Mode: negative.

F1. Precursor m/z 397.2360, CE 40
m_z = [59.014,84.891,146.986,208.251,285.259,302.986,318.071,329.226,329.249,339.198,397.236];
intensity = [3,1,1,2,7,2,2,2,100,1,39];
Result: Likely the lipid FA 22:5 (C22H34O2, [M-H+HCOONa]-). This ion alone may not settle the call. tR 10.1 min.
Peak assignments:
  397.236 = C23H34NaO4- precursor
  329.249 = C22H33O2- (loss of CHNaO2)
  285.259 = C21H33-

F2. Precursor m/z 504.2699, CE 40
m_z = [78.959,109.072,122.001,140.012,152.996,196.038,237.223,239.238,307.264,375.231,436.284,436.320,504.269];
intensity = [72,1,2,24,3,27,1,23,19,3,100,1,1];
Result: Likely the lipid LPE O-16:1 (C21H44NO6P, [M-H+HCOONa]-). This ion alone may not settle the call. tR 10.1 min.
Peak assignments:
  504.269 = C22H44NNaO8P- precursor
  436.284 = C21H43NO6P- (loss of CHNaO2)
  307.264 = C20H35O2-
  239.238 = C16H31O-
  78.959 = O3P-

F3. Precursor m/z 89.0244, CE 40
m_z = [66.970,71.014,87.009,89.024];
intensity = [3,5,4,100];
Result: Ion C3H5O3-, likely [M-H]- of C3H6O3; structure open. tR 10.1 min.

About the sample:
Species: Mus musculus
Acquired on: Thermo Q Exactive HF hybrid Orbitrap
Method: negative mode, BEH C18
Time: 2 days
Treatment: cold exposure 4 C
Material: brown adipose tissue
Genotype: wild type
Dataset: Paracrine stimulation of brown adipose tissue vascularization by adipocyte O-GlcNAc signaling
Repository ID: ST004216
